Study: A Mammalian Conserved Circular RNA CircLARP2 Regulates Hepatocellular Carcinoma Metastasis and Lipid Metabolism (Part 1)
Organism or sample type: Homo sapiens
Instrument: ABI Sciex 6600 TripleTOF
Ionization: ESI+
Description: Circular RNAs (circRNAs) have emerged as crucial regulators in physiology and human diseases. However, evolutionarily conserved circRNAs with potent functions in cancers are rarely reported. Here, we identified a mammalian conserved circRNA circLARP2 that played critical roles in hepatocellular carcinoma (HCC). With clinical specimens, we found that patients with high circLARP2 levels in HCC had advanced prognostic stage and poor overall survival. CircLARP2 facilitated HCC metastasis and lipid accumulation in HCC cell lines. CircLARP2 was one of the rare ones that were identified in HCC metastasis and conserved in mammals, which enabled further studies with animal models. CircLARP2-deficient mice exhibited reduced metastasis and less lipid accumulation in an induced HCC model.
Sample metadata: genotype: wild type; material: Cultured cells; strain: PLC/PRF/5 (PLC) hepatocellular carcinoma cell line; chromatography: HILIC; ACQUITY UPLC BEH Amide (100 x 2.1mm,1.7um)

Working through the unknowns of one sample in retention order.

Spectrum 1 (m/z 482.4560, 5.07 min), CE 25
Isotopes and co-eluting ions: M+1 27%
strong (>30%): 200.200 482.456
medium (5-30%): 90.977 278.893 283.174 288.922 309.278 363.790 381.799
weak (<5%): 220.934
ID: Best ion formula, uncertain: C30H60NO3+. The call may need more than this one scan.
Fragment ions: 200.200 C12H26NO+; 309.278 C20H37O2+; 482.456 C30H60NO3+ precursor

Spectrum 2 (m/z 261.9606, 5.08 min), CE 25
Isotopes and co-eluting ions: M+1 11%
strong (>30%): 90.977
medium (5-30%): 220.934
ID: Reads as inorganic or metal-containing ion.

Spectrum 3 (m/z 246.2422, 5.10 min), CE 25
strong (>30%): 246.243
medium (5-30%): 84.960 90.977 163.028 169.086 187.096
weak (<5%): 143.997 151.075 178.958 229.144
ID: Best ion formula, uncertain: C14H32NO2+. The call may need more than this one scan. The spectrum may be mixed.

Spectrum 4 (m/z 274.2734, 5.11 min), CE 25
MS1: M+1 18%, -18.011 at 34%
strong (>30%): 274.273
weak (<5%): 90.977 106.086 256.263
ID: Ion formula C16H36NO2+; adduct and structure open.
Candidates, with the chance of each: Palmitic acid, CCCCCCCCCCCCCCCC(=O)O as [M+NH4]+, p=30%; Lauryldiethanolamine, CCCCCCCCCCCCN(CCO)CCO as [M+H]+, p=9%; not listed, p=61%
Fragment ions: 106.086 C4H12NO2+; 256.263 C16H34NO+ (loss of H2O); 274.273 C16H36NO2+ precursor

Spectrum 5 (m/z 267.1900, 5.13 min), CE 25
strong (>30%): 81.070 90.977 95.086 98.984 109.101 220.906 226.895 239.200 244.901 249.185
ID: Low-mass fragments fit 109.101 C8H13+, 95.086 C7H11+, 81.070 C6H9+.

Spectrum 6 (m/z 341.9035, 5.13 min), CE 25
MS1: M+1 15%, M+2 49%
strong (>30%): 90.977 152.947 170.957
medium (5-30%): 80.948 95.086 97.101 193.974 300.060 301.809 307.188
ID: Reads as inorganic or metal-containing ion.

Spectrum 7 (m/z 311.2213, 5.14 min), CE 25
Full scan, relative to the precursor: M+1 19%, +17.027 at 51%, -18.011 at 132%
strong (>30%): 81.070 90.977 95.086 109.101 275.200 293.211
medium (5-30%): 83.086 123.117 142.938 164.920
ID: Best ion formula, uncertain: C18H31O4+.
Fragment ions: 81.070 C6H9+; 83.086 C6H11+; 95.086 C7H11+; 109.101 C8H13+; 123.117 C9H15+; 275.200 C18H27O2+ (loss of 2 H2O); 293.211 C18H29O3+ (loss of H2O)

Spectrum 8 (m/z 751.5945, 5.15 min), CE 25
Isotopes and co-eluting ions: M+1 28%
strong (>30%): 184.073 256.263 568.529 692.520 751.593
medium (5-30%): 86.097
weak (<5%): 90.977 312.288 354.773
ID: Tentatively the lipid SM 35:0;O4 (C40H83N2O8P, [M+H]+).
Fragment ions: 86.097 C5H12N+; 184.073 C5H15NO4P+; 256.263 C16H34NO+; 568.529 C35H70NO4+; 751.593 C40H84N2O8P+ precursor

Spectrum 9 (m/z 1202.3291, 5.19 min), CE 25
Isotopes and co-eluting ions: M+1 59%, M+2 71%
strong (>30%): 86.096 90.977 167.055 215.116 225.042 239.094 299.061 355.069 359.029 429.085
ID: Reads as siloxane background ion.

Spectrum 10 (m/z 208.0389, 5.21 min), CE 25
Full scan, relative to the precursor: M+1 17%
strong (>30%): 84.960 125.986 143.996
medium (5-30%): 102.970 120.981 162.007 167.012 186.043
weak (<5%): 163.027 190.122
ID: Probably not a sample metabolite as such: calcium adduct ion, CaC7H10N3O2+.

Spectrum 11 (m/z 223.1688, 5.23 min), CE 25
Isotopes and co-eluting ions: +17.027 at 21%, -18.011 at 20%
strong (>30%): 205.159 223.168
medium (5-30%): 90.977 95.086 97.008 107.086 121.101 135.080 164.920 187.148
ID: Precursor loses H2O to 205.159, 2 H2O to 187.148. Low-mass fragments fit 135.080 C9H11O+, 121.101 C9H13+, 107.086 C8H11+, 95.086 C7H11+.

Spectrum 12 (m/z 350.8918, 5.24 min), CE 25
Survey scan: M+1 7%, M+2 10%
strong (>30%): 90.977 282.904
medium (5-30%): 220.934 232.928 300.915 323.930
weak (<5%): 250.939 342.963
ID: Reads as inorganic or metal-containing ion.

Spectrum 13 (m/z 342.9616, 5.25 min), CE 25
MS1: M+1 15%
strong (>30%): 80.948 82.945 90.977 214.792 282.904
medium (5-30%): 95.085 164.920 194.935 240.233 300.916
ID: Reads as inorganic or metal-containing ion.

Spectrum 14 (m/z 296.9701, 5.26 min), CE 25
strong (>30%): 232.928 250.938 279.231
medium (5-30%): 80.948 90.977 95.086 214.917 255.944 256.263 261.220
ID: Low-mass fragments fit 95.086 C7H11+. The spectrum may be mixed.

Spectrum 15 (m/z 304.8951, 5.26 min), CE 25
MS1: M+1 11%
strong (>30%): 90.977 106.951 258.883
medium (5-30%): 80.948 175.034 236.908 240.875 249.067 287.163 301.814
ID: Reads as inorganic or metal-containing ion.

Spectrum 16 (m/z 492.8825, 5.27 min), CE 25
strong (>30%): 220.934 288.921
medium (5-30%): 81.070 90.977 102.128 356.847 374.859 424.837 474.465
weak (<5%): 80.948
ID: Reads as inorganic or metal-containing ion.

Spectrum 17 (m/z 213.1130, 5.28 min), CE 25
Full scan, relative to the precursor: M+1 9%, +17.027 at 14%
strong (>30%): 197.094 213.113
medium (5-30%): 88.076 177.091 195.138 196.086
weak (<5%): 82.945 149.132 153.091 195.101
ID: C12H13N4+; most likely C12H12N4 as [M+H]+. No structure assigned.
Candidates for C12H12N4 [M+H]+, with the chance of each: carbazole-3,6,9-triamine, Nc1ccc2c(c1)c1cc(N)ccc1n2N, p=13%; carbazole-2,7,9-triamine, Nc1ccc2c3ccc(N)cc3n(N)c2c1, p=10%; 5,10-dihydrophenazine-2,8-diamine, Nc1ccc2c(c1)Nc1cc(N)ccc1N2, p=5%; biphenylene-2,3,6,7-tetramine, Nc1cc2c(cc1N)-c1cc(N)c(N)cc1-2, p=5%; not listed, p=67%
Fragment ions: 196.086 C12H10N3+ (loss of NH3); 197.094 C12H11N3+•; 213.113 C12H13N4+ precursor

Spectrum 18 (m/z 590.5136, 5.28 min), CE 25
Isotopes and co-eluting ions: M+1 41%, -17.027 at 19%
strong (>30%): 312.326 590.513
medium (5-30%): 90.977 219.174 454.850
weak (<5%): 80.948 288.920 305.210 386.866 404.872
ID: Ranked ion formulas (unconfirmed): C37H68NO4+ 0.57. If C37H68NO4+: assigned ions: 312.326 C20H42NO+, 219.174 C15H23O+.

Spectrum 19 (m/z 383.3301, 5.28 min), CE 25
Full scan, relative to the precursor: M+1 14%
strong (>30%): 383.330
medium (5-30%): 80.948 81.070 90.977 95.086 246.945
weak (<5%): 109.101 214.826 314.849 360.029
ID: Best ion formula, uncertain: C27H43O+. The call may need more than this one scan.

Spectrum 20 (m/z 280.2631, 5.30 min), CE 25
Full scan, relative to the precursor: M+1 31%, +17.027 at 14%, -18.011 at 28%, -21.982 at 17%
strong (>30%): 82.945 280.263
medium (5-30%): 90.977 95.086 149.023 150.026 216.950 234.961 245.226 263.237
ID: Ion formula C18H34NO+; adduct and structure open. Another ion of the same compound would help confirm this.

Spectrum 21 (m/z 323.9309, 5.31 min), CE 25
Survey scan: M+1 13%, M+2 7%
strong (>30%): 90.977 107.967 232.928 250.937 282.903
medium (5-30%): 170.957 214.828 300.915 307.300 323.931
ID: Reads as inorganic or metal-containing ion.

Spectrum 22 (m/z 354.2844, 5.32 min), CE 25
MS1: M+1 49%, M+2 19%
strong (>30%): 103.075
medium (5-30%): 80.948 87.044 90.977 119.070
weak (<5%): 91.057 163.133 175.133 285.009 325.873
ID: Low-mass fragments fit 119.070 C5H11O3+, 103.075 C5H11O2+, 87.044 C4H7O2+.

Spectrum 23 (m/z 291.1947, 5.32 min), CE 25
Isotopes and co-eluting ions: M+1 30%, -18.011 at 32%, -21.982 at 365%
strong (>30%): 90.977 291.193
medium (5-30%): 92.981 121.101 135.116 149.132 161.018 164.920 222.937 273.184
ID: No annotation.

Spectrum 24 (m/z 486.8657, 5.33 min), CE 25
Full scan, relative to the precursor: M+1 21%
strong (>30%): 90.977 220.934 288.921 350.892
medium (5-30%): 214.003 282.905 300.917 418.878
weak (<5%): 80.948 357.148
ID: Reads as inorganic or metal-containing ion.

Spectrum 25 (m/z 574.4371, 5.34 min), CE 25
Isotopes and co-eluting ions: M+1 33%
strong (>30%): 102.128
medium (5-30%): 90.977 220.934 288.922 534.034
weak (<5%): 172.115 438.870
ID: Low-mass fragments fit 102.128 C6H16N+. Ranked ion formulas (unconfirmed): C35H61NO3P+ 0.17.

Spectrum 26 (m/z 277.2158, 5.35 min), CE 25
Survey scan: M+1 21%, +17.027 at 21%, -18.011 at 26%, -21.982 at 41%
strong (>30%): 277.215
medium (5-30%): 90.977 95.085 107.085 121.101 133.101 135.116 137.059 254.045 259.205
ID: Ion formula C18H29O2+; adduct and structure open.
Fragment ions: 95.085 C7H11+; 107.085 C8H11+; 121.101 C9H13+; 133.101 C10H13+; 135.116 C10H15+; 137.059 C8H9O2+; 277.215 C18H29O2+ precursor

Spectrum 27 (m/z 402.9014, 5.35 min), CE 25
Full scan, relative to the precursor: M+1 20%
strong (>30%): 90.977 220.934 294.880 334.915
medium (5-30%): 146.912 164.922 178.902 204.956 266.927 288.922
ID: Reads as inorganic or metal-containing ion.

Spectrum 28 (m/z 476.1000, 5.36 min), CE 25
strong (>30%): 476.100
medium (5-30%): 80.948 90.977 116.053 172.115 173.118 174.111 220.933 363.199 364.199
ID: Not annotated.

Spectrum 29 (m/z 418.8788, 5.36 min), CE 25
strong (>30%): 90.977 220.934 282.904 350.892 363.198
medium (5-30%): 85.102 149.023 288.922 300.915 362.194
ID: Reads as inorganic or metal-containing ion.

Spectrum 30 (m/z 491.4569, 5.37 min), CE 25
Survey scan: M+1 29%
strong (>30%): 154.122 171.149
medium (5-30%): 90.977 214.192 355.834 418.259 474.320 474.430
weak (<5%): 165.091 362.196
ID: C31H59N2O2+; most likely C31H58N2O2 as [M+H]+. No structure assigned.
Fragment ions: 154.122 C9H16NO+; 165.091 C10H13O2+; 171.149 C9H19N2O+; 474.430 C31H56NO2+ (loss of NH3)

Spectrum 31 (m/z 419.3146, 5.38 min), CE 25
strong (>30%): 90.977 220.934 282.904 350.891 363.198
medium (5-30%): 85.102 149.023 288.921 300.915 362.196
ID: Ion formula C26H43O4+; adduct and structure open. Much of the strong signal is not assigned to this ion. The spectrum may be mixed.

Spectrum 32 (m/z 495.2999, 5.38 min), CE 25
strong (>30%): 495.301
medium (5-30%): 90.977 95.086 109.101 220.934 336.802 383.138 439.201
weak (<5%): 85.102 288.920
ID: Best ion formula, uncertain: C29H45NaO3P+. Another ion of the same compound would help confirm this. The spectrum may be mixed.

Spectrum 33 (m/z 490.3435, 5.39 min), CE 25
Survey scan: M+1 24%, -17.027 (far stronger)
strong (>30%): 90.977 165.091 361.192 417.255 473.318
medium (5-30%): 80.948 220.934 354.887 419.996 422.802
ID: Best ion formula, uncertain: C29H49NO3P+. Another ion of the same compound would help confirm this.

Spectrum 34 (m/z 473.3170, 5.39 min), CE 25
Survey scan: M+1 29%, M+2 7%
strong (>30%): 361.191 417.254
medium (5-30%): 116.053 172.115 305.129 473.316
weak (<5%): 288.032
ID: Best ion formula, uncertain: C29H46O3P+.
